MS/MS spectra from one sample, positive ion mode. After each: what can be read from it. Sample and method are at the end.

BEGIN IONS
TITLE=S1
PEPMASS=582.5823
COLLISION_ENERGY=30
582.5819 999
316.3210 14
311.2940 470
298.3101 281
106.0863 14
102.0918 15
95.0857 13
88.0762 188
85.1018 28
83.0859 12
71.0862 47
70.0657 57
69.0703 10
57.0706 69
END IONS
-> Composition C37H76NO3+; not identified further.

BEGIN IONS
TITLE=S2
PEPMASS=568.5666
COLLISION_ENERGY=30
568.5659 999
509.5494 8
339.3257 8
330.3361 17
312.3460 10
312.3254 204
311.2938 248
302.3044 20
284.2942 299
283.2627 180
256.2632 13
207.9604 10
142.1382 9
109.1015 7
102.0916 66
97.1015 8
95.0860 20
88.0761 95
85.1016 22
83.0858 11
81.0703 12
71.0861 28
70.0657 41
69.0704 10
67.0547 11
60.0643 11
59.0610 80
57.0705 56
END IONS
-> Fragments with one fitting formula: 102.0916 C5H12NO+, 95.0860 C7H11+, 88.0761 C4H10NO+, 85.1016 C6H13+, 71.0861 C5H11+, 70.0657 C4H8N+, 59.0610 C2H7N2+, 57.0705 C4H9+.

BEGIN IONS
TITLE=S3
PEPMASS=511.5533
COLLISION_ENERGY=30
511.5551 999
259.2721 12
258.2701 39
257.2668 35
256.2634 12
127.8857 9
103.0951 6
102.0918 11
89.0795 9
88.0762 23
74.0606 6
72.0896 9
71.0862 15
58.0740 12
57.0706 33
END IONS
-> Fragments with one fitting formula: 102.0918 C5H12NO+, 88.0762 C4H10NO+, 74.0606 C3H8NO+, 71.0862 C5H11+.

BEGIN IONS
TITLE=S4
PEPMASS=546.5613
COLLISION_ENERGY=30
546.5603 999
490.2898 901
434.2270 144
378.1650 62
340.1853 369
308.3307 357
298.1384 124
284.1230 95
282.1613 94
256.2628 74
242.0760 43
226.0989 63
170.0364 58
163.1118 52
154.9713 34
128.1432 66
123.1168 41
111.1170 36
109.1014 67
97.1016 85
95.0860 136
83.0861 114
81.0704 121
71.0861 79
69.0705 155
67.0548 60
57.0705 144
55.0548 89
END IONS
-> Best ion formula, uncertain: C37H72NO+. A better scan would help confirm this.

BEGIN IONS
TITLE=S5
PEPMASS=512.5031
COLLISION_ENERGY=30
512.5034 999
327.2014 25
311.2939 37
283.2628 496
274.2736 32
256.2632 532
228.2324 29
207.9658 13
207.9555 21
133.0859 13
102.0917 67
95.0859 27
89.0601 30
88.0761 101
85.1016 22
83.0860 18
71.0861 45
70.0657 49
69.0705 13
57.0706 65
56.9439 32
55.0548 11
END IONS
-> Composition C32H66NO3+; not identified further.

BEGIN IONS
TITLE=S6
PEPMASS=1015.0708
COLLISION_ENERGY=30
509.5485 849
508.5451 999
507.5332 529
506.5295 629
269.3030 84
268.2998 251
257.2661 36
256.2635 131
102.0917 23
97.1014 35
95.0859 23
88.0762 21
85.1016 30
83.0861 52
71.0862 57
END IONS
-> Fragments with one fitting formula: 83.0861 C6H11+, 71.0862 C5H11+.

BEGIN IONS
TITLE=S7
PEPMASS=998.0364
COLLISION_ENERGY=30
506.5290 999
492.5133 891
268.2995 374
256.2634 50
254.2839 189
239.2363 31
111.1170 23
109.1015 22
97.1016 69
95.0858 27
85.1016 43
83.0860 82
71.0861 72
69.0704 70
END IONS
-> Fragments with one fitting formula: 97.1016 C7H13+, 83.0860 C6H11+, 71.0861 C5H11+, 69.0704 C5H9+.

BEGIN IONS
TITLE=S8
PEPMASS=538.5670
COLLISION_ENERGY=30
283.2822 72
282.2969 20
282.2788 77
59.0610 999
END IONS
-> Fragments with one fitting formula: 59.0610 C2H7N2+. Tentative formulas, best first: C34H72N3O+, score 0.10.
